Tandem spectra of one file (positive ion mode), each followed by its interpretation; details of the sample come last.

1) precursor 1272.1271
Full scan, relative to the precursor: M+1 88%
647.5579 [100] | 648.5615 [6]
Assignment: Tentative composition C78H152NaO10+. Some main peaks are unassigned, so the spectrum may be mixed. RT 9.4 min. CE 21.

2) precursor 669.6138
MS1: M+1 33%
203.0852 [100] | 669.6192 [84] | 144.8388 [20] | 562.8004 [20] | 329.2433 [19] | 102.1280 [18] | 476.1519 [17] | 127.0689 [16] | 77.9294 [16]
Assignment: Tentative formulas, best first: C40H81N2O5+ (47% of fragment height). RT 9.4 min. CE 21.

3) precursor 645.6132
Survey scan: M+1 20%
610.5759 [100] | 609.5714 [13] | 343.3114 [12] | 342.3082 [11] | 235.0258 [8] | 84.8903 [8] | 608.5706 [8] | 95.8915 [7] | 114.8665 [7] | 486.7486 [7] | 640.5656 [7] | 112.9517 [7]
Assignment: Likely inorganic or metal-containing ion. Confidence 0.80. RT 9.4 min. CE 21.

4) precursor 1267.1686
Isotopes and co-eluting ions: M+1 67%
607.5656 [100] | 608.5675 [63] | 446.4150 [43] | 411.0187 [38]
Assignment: Tentative composition C78H156NO10+. Another ion of the same compound would help confirm this. Some main peaks are unassigned, so the spectrum may be mixed. RT 9.4 min. CE 21.

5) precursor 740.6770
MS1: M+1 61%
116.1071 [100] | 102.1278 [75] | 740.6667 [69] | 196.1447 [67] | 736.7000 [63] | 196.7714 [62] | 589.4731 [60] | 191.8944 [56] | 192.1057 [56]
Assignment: Tentative composition C45H90NO6+. RT 9.4 min. CE 21.

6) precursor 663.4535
663.4534 [100] [C42H64O4P+ precursor] | 551.3279 [60] [C34H48O4P+ (loss of C8H16)] | 495.2655 [54] [C30H40O4P+ (loss of C12H24)] | 607.3905 [47] [C38H56O4P+ (loss of C4H8)] | 439.2029 [7] [C26H32O4P+] | 552.3325 [3]
Assignment: Likely Tris(2,4-di-tert-butylphenyl)phosphate, CC(C)(C)c1ccc(OP(=O)(Oc2ccc(C(C)(C)C)cc2C(C)(C)C)Oc2ccc(C(C)(C)C)cc2C(C)(C)C)c(C(C)(C)C)c1 (C42H63O4P, [M+H]+). Likely class: Organic phosphoric acids and derivatives. Confidence 0.81. The spectrum may be mixed. RT 9.4 min. CE 21.
Candidates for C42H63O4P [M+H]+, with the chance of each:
Tris(2,4-di-tert-butylphenyl)phosphate, CC(C)(C)c1ccc(OP(=O)(Oc2ccc(C(C)(C)C)cc2C(C)(C)C)Oc2ccc(C(C)(C)C)cc2C(C)(C)C)c(C(C)(C)C)c1: 81%
not listed: 19%

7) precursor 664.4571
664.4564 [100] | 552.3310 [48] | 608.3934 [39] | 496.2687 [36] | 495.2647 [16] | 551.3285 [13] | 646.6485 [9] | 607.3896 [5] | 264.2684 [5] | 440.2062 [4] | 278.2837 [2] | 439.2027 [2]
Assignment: Composition C42H64O4P+; not identified further. What was isolated is the M+1 isotope of that ion. The spectrum may be mixed. RT 9.4 min. CE 21.

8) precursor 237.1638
237.1636 [100] [C18H21+ precursor] | 131.0855 [33] [C10H11+ (loss of C8H10)] | 203.0852 [8] | 222.1405 [5] [C17H18+•] | 107.0854 [2] [C8H11+ (loss of C10H10)] | 202.0653 [2] | 154.1234 [1] | 90.0017 [1]
Assignment: Tentative composition C18H21+. Confidence 0.78. RT 9.5 min. CE 21.

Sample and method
Organism or sample type: Homo sapiens; human cytomegalovirus
Instrument: Thermo Orbitrap Exploris 240
Sample metadata: dose: 100 ug/mL; method: positive mode, reversed phase C18; time: 72 hours post infection; material: cultured primary fibroblast cells; strain: primary human foreskin fibroblasts (HFF); treatment: HCMV infection with phosphonoacetic acid
Title: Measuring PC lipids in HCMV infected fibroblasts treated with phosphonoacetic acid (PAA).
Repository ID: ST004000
